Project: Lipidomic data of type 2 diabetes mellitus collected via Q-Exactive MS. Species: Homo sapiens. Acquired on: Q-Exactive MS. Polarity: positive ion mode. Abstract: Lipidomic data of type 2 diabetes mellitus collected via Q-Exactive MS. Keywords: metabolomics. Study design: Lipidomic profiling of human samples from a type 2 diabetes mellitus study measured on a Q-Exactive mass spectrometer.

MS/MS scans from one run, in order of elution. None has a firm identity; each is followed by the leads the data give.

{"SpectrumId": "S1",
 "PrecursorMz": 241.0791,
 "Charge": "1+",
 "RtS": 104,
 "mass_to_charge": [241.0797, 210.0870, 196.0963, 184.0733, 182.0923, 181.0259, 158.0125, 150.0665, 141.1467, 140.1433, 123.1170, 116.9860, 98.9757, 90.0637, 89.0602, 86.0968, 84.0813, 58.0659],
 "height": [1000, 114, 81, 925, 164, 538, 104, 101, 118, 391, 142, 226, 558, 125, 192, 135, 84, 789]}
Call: By mass alone: 89.0602 C4H9O2+, 86.0968 C5H12N+, 84.0813 C5H10N+. Possible markers: 89.0602 (polyethylene glycol unit). No confident formula. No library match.

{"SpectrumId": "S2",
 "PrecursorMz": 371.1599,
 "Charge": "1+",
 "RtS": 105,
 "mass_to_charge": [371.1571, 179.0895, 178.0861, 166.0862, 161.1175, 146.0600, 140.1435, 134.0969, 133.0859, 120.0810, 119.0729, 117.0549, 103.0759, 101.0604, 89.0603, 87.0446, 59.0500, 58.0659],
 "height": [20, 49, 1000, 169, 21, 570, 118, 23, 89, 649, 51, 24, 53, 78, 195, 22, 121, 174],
 "ann": ["C20H23N2O5+ precursor", "", "C10H12NO2+", "C9H12NO2+", "", "C9H8NO+", "", "", "", "C8H10N+", "", "", "C5H11O2+", "C5H9O2+", "", "", "C3H7O+", "C3H8N+"]}
Call: [M+H]+ of C20H22N2O5; probably COC(=O)NC(Cc1ccccc1)C(=O)NC(Cc1ccccc1)C(=O)O or a near isomer. Likely class: Carboxylic acids and derivatives.
Possible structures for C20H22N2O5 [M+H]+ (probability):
COC(=O)NC(Cc1ccccc1)C(=O)NC(Cc1ccccc1)C(=O)O: 0.75
other: 0.25

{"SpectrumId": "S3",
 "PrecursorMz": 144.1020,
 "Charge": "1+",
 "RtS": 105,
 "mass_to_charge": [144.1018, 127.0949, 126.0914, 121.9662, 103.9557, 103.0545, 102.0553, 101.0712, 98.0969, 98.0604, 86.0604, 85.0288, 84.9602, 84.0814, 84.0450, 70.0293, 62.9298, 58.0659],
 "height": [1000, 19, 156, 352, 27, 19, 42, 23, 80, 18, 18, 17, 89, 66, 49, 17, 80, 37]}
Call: Composition C7H14NO2+; not identified further.

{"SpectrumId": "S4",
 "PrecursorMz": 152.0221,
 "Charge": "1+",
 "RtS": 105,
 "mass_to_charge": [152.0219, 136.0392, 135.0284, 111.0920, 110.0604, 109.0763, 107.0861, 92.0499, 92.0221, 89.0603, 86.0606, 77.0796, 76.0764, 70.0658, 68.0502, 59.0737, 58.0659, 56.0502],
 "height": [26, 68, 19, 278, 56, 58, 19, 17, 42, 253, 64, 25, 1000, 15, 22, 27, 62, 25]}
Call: Ion formula probably C4H7KN3O+. Another ion of the same compound would help confirm this. Much of the strong signal is not assigned to this ion.

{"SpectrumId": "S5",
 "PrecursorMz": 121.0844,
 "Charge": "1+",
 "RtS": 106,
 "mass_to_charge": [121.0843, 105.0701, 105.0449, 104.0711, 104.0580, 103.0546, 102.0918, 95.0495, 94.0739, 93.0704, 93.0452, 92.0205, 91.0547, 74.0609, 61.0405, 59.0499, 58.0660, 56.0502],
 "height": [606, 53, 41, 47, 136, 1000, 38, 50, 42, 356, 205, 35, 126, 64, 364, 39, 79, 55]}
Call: No confident formula. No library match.

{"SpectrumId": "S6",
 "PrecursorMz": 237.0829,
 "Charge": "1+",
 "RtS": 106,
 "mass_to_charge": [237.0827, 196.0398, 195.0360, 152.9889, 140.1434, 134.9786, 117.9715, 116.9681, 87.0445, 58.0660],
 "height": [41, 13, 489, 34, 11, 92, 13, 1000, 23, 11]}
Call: Likely calcium adduct ion: CaC8H21O3S+.

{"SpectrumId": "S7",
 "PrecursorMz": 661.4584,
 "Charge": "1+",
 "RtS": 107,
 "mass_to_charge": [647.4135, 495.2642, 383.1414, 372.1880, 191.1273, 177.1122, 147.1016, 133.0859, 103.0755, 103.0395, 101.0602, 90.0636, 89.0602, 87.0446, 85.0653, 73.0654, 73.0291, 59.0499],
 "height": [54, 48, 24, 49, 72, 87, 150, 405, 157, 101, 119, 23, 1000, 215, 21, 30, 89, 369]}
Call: By mass alone: 147.1016 C7H15O3+, 133.0859 C6H13O3+, 103.0755 C5H11O2+, 103.0395 C4H7O3+, 101.0602 C5H9O2+, 89.0602 C4H9O2+, 87.0446 C4H7O2+, 73.0291 C3H5O2+. Possible markers: 133.0859 (polyethylene glycol unit), 89.0602 (polyethylene glycol unit). No confident formula. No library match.

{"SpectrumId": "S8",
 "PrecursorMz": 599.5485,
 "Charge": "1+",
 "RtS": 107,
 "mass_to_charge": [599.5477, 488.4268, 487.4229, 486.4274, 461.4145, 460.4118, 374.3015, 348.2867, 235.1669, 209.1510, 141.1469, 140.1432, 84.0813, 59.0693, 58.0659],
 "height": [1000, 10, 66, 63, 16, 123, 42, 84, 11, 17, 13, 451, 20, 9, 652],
 "ann": ["C35H67N8+ precursor", "", "", "", "", "", "", "", "", "", "", "C9H18N+", "", "", "C3H8N+"]}
Call: Ion formula probably C35H67N8+.
Possible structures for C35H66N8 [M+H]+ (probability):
CC(C)(C)CC(C)(C)Nc1nc2nc(n1)N(C1CC(C)(C)NC(C)(C)C1)CCCCCCN2C1CC(C)(C)NC(C)(C)C1: 0.16
Cc1nc(NC2CCCCC2)nc(N(CCCCCCN(C)C2CC(C)(C)NC(C)(C)C2)C2CC(C)(C)NC(C)(C)C2)n1: 0.10
other: 0.74

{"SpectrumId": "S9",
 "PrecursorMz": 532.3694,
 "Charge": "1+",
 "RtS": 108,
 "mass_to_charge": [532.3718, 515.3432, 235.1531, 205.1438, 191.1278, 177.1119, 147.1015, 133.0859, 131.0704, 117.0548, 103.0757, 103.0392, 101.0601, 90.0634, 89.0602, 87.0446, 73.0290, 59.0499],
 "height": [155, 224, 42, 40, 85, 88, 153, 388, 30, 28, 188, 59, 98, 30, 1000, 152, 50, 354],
 "ann": ["C24H54NO11+ precursor", "C24H51O11+", "", "C10H21O4+", "C9H19O4+", "C8H17O4+", "C7H15O3+", "C6H13O3+", "", "", "C5H11O2+", "C4H7O3+", "C5H9O2+", "", "C4H9O2+", "C4H7O2+", "C3H5O2+", "C3H7O+"]}
Call: C24H54NO11+; most likely C24H50O11 as [M+NH4]+. No structure assigned. Likely class: Organooxygen compounds.
Possible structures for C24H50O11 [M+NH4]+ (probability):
COCCOCCOCCOCCOCCOCCOCCOCCOCCOCCOC(C)C: 0.17
other: 0.83

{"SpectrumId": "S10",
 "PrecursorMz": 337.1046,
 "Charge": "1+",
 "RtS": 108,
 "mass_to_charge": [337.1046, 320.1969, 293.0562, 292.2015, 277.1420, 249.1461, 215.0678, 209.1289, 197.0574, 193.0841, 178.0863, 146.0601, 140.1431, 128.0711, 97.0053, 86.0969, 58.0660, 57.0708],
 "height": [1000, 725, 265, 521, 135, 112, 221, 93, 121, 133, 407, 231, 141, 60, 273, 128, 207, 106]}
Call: By mass alone: 146.0601 C9H8NO+, 128.0711 C6H10NO2+, 86.0969 C5H12N+. Possible markers: 86.0969 (leucine or isoleucine immonium). No confident formula. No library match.

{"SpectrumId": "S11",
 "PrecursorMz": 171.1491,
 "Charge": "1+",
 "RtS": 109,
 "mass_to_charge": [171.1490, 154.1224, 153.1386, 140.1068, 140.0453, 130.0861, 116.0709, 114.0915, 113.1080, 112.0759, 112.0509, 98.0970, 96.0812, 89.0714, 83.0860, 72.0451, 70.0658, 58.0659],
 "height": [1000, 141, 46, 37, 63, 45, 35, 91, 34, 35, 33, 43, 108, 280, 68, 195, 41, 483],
 "ann": ["C9H19N2O+ precursor", "C9H16NO+", "C9H17N2+", "C8H14NO+", "", "", "", "C6H12NO+", "C6H13N2+", "C6H10NO+", "", "C6H12N+", "C6H10N+", "C3H9N2O+", "C6H11+", "C3H6NO+", "C4H8N+", "C3H8N+"]}
Call: C9H19N2O+; most likely C9H18N2O as [M+H]+. No structure assigned.
Possible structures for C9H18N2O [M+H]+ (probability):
CC1(C)CC(=NO)CC(C)(C)N1: 0.10
other: 0.90

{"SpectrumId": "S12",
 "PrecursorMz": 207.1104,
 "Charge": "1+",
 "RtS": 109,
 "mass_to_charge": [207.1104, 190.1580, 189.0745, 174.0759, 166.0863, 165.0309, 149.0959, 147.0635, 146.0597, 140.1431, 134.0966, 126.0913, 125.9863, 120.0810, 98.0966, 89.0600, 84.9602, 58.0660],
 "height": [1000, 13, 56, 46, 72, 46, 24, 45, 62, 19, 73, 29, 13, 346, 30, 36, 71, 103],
 "ann": ["C9H16N2NaO2+ precursor", "", "", "", "C9H12NO2+", "", "", "", "", "", "C9H12N+", "C7H12NO+", "", "C8H10N+", "C6H12N+", "", "", "C3H8N+"]}
Call: C9H16N2NaO2+; most likely C9H16N2O2 as [M+Na]+. No structure assigned. Another ion of the same compound would help confirm this.

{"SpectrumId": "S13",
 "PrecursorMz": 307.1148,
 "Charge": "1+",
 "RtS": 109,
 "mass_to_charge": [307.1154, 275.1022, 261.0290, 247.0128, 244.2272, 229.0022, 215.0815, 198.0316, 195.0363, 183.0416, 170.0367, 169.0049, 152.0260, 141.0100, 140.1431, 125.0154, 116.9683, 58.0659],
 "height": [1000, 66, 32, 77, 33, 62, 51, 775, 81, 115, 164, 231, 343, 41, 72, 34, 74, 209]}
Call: Likely calcium adduct ion: CaC8H24N2O6Na+.

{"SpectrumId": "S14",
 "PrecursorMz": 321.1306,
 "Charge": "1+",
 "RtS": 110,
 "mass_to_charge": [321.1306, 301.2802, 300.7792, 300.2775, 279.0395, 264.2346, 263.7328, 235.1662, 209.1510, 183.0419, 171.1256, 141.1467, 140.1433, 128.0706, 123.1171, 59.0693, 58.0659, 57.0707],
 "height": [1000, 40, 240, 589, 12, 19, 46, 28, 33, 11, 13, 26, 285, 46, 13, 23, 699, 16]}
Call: Ion formula probably C12H26KO7+. Another ion of the same compound would help confirm this. Much of the strong signal is not assigned to this ion.

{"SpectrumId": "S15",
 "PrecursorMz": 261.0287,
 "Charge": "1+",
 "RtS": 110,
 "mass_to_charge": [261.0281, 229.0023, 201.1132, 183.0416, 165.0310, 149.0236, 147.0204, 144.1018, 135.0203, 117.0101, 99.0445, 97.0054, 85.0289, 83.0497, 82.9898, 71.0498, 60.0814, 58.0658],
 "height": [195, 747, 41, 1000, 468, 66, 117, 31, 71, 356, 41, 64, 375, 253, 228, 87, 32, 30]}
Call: Likely calcium adduct ion: CaC8H13O7+.
